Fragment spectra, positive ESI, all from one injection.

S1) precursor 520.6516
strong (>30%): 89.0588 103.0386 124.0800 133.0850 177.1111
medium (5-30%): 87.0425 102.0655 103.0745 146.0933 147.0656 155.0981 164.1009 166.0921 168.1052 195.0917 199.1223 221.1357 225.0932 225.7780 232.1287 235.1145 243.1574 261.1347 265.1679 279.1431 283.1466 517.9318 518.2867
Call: Fragments with one fitting formula: 103.0386 C4H7O3+, 102.0655 C3H8N3O+, 89.0588 C4H9O2+. Commonly read as 89.0588 (polyethylene glycol unit), though other structures fit. It comes off at 3.8 min.

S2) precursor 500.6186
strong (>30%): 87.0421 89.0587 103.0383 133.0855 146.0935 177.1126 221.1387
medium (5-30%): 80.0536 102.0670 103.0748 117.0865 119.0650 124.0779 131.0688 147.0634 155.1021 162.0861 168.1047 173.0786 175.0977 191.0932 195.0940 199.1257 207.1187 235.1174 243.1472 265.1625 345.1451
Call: Fragments with one fitting formula: 103.0383 C4H7O3+, 89.0587 C4H9O2+. Commonly read as 89.0587 (polyethylene glycol unit), though other structures fit. It comes off at 3.8 min.

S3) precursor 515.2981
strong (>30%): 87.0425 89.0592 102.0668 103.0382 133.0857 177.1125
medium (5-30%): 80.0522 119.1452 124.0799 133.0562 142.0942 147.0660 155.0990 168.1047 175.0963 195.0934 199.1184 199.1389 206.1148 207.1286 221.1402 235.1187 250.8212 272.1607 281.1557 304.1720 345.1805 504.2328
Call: Fragments with one fitting formula: 103.0382 C4H7O3+, 89.0592 C4H9O2+. Commonly read as 89.0592 (polyethylene glycol unit), though other structures fit. It comes off at 3.8 min.

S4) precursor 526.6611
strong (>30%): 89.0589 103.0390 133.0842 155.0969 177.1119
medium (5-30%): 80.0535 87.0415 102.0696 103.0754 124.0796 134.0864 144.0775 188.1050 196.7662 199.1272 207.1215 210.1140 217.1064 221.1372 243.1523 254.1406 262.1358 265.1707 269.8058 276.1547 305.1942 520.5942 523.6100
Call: Fragments with one fitting formula: 103.0390 C4H7O3+, 89.0589 C4H9O2+. Commonly read as 89.0589 (polyethylene glycol unit), though other structures fit. It comes off at 3.8 min.

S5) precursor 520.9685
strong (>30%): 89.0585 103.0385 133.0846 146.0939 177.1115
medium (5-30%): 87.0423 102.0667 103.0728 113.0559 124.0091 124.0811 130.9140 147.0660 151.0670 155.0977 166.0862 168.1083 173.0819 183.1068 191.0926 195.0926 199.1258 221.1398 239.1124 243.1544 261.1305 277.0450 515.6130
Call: Fragments with one fitting formula: 103.0385 C4H7O3+, 89.0585 C4H9O2+. Commonly read as 89.0585 (polyethylene glycol unit), though other structures fit. It comes off at 3.8 min.

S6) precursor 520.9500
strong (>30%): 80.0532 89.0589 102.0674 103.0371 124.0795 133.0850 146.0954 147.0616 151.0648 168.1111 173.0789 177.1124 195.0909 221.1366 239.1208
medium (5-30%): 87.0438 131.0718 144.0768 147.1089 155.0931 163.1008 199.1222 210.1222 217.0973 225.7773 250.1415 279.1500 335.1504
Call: Fragments with one fitting formula: 146.0954 C10H12N+, 89.0589 C4H9O2+, 87.0438 C4H7O2+. Commonly read as 89.0589 (polyethylene glycol unit), though other structures fit. It comes off at 3.8 min.

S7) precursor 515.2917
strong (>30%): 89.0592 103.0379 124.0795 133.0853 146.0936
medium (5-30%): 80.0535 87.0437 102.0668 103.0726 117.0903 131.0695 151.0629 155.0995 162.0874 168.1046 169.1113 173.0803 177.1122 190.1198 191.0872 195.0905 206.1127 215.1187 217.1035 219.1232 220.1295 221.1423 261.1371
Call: Fragments with one fitting formula: 103.0379 C4H7O3+, 89.0592 C4H9O2+, 87.0437 C4H7O2+. Commonly read as 89.0592 (polyethylene glycol unit), though other structures fit. It comes off at 3.8 min.

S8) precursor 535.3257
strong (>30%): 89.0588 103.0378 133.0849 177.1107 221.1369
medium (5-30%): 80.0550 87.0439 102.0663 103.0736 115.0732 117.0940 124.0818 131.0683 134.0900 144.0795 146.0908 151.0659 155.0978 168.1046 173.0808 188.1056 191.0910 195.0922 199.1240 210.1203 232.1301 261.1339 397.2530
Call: Fragments with one fitting formula: 103.0378 C4H7O3+, 89.0588 C4H9O2+, 87.0439 C4H7O2+. Commonly read as 89.0588 (polyethylene glycol unit), though other structures fit. It comes off at 3.8 min.

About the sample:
Organism or sample type: Homo sapiens
Mass spectrometer: maXis impact HD
Preparation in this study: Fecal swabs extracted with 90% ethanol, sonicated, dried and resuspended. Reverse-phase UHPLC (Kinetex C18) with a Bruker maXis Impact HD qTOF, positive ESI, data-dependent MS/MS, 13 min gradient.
Extract: 90% ethanol-water
Method: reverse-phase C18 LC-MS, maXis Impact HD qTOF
Material: stool (fecal swab)
Project: American Gut Phase 1 - Metabolomics
